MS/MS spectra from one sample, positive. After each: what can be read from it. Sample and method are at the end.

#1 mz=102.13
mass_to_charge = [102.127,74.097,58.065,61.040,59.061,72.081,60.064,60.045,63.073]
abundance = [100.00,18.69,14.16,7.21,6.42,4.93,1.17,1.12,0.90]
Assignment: No confident match or formula. RT = 457 s

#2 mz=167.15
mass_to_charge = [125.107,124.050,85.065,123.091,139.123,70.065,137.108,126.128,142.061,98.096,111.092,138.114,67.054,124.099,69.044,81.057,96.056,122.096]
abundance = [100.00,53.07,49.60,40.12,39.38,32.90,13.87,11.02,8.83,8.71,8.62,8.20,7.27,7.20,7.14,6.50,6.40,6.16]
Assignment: Unknown. RT = 463 s

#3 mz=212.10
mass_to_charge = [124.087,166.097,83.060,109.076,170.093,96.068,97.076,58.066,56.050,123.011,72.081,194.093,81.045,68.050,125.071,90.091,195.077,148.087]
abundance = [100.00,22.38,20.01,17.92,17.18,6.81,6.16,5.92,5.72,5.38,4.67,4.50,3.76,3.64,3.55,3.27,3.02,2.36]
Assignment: Fragments with one fitting formula: 170.093 C7H12N3O2+, 97.076 C5H9N2+, 83.060 C4H7N2+, 58.066 C3H8N+, 56.050 C3H6N+. RT = 456 s

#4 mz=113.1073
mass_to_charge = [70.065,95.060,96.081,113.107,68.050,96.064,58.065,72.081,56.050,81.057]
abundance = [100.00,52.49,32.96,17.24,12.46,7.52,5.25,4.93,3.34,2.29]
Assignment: Fragments with one fitting formula: 96.081 C6H10N+, 70.065 C4H8N+, 68.050 C4H6N+, 58.065 C3H8N+. Commonly read as 70.065 (proline immonium), though other structures fit. RT = 465 s

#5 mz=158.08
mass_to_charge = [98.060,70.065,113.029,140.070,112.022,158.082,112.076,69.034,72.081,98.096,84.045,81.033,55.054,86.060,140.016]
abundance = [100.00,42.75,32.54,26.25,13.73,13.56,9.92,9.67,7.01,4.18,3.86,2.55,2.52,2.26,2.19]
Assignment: Fragments with one fitting formula: 112.076 C6H10NO+, 98.060 C5H8NO+, 72.081 C4H10N+, 70.065 C4H8N+, 69.034 C4H5O+. Commonly read as 70.065 (proline immonium), though other structures fit. RT = 456 s

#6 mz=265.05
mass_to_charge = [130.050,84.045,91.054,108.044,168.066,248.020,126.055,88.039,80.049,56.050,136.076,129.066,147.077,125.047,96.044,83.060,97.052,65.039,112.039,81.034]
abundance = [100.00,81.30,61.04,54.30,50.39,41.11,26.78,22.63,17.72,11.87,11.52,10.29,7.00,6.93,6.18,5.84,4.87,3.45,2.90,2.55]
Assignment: Fragments with one fitting formula: 168.066 C8H10NO3+, 136.076 C8H10NO+, 130.050 C5H8NO3+, 129.066 C5H9N2O2+, 108.044 C6H6NO+, 96.044 C5H6NO+, 88.039 C3H6NO2+, 84.045 C4H6NO+, 83.060 C4H7N2+, 80.049 C5H6N+, 56.050 C3H6N+. Commonly read as 84.045 (glutamate or glutamine fragment), though other structures fit. RT = 464 s

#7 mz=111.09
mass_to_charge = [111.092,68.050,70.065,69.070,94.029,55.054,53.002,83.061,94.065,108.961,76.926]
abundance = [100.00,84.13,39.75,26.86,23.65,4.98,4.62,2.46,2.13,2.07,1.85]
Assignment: Fragments with one fitting formula: 70.065 C4H8N+, 69.070 C5H9+, 68.050 C4H6N+, 55.054 C4H7+. Commonly read as 70.065 (proline immonium), though other structures fit. RT = 463 s

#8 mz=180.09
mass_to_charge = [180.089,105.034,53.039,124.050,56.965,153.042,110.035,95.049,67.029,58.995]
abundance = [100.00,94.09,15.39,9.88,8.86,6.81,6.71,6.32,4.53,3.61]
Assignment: Not annotated. RT = 461 s

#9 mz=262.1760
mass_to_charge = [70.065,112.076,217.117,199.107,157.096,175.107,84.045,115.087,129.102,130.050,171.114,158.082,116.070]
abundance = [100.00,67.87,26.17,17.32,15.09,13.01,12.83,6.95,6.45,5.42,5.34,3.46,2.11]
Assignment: Fragments with one fitting formula: 130.050 C5H8NO3+, 129.102 C6H13N2O+, 112.076 C6H10NO+, 84.045 C4H6NO+, 70.065 C4H8N+. Commonly read as 70.065 (proline immonium), though other structures fit. RT = 464 s

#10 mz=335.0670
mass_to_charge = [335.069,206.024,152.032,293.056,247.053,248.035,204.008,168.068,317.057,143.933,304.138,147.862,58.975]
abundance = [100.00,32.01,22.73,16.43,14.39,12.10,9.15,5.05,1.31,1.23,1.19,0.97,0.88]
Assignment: Unassigned. RT = 456 s

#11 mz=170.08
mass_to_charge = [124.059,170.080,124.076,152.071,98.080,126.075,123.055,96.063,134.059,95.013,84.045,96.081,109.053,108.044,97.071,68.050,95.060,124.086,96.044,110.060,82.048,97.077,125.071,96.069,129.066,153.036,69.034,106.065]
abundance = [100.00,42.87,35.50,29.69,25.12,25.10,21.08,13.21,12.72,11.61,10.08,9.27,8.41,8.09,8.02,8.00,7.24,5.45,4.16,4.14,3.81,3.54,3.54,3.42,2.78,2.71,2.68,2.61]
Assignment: Fragments with one fitting formula: 152.071 C8H10NO2+, 123.055 C6H7N2O+, 108.044 C6H6NO+, 96.081 C6H10N+, 95.060 C5H7N2+, 95.013 C5H3O2+, 84.045 C4H6NO+, 68.050 C4H6N+. RT = 464 s

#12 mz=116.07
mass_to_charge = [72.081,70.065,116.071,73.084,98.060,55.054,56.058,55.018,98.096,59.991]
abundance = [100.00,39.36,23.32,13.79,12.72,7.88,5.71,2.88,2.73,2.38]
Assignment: Fragments with one fitting formula: 98.060 C5H8NO+, 72.081 C4H10N+, 70.065 C4H8N+, 55.054 C4H7+. Commonly read as 70.065 (proline immonium), though other structures fit. RT = 460 s

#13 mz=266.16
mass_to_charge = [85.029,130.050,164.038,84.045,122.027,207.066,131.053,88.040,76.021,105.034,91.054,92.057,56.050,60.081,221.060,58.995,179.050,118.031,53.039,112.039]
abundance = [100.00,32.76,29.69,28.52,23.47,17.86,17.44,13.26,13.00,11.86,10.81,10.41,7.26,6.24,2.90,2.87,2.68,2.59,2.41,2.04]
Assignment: Fragments with one fitting formula: 88.040 C3H6NO2+, 60.081 C3H10N+, 56.050 C3H6N+. RT = 459 s

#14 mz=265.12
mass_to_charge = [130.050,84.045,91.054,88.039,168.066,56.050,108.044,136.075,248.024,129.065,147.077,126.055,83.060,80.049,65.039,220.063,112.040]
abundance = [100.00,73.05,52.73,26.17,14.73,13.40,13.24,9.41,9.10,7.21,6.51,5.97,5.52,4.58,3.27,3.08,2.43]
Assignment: Fragments with one fitting formula: 168.066 C8H10NO3+, 147.077 C5H11N2O3+, 130.050 C5H8NO3+, 129.065 C5H9N2O2+, 108.044 C6H6NO+, 91.054 C7H7+, 88.039 C3H6NO2+, 84.045 C4H6NO+, 83.060 C4H7N2+, 56.050 C3H6N+. Commonly read as 91.054 (benzyl or tropylium), 84.045 (glutamate or glutamine fragment), though other structures fit. RT = 461 s

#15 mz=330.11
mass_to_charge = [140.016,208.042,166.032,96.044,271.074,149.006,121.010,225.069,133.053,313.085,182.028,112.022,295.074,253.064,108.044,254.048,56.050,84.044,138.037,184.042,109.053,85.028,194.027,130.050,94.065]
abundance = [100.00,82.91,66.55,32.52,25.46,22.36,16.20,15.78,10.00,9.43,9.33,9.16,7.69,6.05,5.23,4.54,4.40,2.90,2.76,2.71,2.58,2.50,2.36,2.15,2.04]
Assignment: Fragments with one fitting formula: 108.044 C6H6NO+, 96.044 C5H6NO+. RT = 454 s

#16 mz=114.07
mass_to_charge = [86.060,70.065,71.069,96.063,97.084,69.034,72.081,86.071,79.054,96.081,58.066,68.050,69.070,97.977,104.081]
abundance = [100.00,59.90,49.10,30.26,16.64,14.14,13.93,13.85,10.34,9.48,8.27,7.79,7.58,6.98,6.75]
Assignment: Unknown. RT = 461 s

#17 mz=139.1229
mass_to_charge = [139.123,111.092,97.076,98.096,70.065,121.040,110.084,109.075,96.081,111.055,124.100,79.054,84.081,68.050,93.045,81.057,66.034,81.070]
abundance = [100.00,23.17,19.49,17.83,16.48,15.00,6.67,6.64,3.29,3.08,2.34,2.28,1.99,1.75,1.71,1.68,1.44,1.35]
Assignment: The ion at 70.065 would be the monomer if this is a proton-bound dimer. Fragments with one fitting formula: 109.075 C6H9N2+, 98.096 C6H12N+, 97.076 C5H9N2+, 96.081 C6H10N+, 84.081 C5H10N+, 81.070 C6H9+, 79.054 C6H7+, 70.065 C4H8N+, 68.050 C4H6N+, 66.034 C4H4N+. Commonly read as 70.065 (proline immonium), though other structures fit. RT = 462 s

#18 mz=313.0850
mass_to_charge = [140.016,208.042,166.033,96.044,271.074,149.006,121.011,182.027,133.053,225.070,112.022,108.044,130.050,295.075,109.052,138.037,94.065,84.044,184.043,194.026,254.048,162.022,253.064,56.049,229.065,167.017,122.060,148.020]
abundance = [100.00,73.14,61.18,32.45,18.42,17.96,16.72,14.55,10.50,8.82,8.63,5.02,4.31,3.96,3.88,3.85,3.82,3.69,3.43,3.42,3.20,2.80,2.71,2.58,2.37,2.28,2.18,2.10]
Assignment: Fragments with one fitting formula: 108.044 C6H6NO+, 96.044 C5H6NO+. RT = 457 s

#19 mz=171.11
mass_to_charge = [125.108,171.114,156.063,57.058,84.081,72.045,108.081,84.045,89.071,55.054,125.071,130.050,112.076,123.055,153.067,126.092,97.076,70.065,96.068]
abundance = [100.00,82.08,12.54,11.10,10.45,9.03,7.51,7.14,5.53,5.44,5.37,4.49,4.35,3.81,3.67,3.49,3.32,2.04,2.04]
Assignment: Fragments with one fitting formula: 125.071 C6H9N2O+, 89.071 C3H9N2O+. RT = 461 s

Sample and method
Species: Homo sapiens
Acquired on: Q Exactive
Material: urine
Extract: chloroform/methanol/water (1:3:1)
Method: pHILIC, Q Exactive, positive mode MS/MS
Clinical group: resistant hypertension patients
Smoking: ExSmoker
Dataset: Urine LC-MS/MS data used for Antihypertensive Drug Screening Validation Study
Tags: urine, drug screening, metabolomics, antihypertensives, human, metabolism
